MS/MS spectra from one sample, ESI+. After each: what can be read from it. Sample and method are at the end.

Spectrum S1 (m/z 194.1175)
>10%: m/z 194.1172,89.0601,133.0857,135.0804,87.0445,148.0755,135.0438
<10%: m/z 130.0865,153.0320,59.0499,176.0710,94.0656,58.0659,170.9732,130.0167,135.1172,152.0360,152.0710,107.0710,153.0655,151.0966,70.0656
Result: C11H16NO2+; most likely C11H15NO2 as [M+H]+. No structure assigned. Eluted at 13.0 min.
Annotated peaks: 58.0659: C3H8N+; 59.0499: C3H7O+; 87.0445: C4H7O2+; 94.0656: C6H8N+; 130.0865: C6H12NO2+ (C5H4 lost); 135.0438: C8H7O2+ (C3H9N lost); 135.0804: C9H11O+ (C2H5NO lost); 135.1172: C10H15+ (CHNO2 lost); 148.0755: C9H10NO+ (C2H6O lost); 194.1172: C11H16NO2+ (precursor)

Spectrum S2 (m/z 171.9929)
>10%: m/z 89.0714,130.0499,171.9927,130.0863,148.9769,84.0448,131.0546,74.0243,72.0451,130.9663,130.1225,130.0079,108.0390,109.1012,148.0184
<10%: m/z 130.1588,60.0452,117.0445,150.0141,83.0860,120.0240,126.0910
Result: By mass alone: 74.0243 C2H4NO2+. Eluted at 13.0 min.

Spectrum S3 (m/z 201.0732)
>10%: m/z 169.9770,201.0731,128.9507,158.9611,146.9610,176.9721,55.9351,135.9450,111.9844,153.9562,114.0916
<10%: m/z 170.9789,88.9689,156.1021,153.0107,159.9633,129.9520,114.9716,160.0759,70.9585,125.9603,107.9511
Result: Reads as inorganic or metal-containing ion. Eluted at 13.0 min.

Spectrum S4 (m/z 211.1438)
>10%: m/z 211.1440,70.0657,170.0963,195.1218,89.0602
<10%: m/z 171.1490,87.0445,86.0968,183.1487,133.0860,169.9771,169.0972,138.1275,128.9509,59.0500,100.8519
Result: Tentatively Cyclo(proline-leucine), CC(C)CC1NC(=O)C2CCCN2C1=O or a related isomer (C11H18N2O2, [M+H]+). Class: Carboxylic acids and derivatives. Eluted at 13.0 min.
Annotated peaks: 59.0500: C3H7O+; 70.0657: C4H8N+; 86.0968: C5H12N+; 87.0445: C4H7O2+; 138.1275: C9H16N+ (C2H3NO2 lost); 169.0972: C8H13N2O2+ (C3H6 lost); 183.1487: C10H19N2O+ (CO lost); 211.1440: C11H19N2O2+ (precursor)
Ranked candidates for C11H18N2O2 [M+H]+: 0.48 Cyclo(proline-leucine), CC(C)CC1NC(=O)C2CCCN2C1=O; 0.04 CC(C)C1CC(=O)N2CCCC2C(=O)N1; 0.48 other

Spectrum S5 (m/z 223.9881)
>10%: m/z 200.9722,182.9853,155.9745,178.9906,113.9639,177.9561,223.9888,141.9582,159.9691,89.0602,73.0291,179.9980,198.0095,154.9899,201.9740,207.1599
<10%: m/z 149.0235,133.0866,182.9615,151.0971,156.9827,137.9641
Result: Reads as inorganic or metal-containing ion. Eluted at 13.1 min.

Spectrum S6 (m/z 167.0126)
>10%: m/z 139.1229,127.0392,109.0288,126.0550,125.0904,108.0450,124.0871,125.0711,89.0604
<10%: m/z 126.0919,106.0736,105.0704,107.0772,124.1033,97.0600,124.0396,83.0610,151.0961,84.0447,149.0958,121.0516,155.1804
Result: Unknown. Eluted at 13.1 min.

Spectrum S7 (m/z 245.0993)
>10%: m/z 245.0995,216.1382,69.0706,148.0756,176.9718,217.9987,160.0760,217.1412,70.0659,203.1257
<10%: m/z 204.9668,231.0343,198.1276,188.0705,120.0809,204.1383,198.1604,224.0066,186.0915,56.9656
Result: By mass alone: 120.0809 C8H10N+, 69.0706 C5H9+. Eluted at 13.1 min.

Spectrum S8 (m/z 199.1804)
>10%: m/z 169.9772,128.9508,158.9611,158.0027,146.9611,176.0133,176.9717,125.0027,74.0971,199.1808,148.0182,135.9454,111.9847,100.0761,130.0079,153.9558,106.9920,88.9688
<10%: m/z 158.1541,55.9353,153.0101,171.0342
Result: Ion formula probably C11H23N2O+. This spectrum alone may not be enough to confirm it. Some main peaks are unassigned, so the spectrum may be mixed. Eluted at 13.1 min.

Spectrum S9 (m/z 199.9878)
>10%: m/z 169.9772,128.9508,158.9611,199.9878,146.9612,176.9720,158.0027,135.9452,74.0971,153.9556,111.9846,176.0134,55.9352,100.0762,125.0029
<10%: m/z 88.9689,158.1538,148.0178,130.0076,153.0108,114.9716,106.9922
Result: Reads as iron adduct ion (FeC5H8N2O3+). Eluted at 13.1 min.

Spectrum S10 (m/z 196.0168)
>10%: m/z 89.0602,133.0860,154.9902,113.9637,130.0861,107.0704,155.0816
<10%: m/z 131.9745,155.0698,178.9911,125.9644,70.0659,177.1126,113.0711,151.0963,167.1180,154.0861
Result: No confident match or formula. Eluted at 13.1 min.

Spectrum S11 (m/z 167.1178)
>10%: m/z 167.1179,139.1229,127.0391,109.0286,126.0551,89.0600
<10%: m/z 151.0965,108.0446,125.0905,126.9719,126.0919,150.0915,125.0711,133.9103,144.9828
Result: Ion formula probably C9H15N2O+. This spectrum alone may not be enough to confirm it. Eluted at 13.1 min.

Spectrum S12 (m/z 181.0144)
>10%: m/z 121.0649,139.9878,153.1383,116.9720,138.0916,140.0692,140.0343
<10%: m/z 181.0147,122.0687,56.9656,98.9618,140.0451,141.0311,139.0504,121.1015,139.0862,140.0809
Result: Unassigned. Eluted at 13.1 min.

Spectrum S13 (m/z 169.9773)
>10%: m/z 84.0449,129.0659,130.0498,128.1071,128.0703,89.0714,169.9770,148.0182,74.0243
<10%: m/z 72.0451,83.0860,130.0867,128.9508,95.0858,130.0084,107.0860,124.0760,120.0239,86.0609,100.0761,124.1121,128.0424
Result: By mass alone: 74.0243 C2H4NO2+. Eluted at 13.1 min.

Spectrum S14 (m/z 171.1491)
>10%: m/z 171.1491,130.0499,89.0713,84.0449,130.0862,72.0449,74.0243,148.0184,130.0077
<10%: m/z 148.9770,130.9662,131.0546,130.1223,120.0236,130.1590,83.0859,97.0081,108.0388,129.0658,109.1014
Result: C9H19N2O+; most likely C9H18N2O as [M+H]+. No structure assigned. Eluted at 13.1 min.

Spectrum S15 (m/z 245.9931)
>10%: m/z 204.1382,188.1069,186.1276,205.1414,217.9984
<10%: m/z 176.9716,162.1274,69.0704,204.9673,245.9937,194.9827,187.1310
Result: Neutral losses: CO to 217.9984. Eluted at 13.1 min.

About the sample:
The study covers: Maribacter ulvicola strain DSM 15366, Algoriphagus sp. PR1, Zobellia uliginosa, Labrenzia sp. 011
Sample metadata: medium: marine broth; extract: SPE with methanol steps (20, 50, 100%)
Title: SPE extracts of four marine bacteria cultured in marine broth
MassIVE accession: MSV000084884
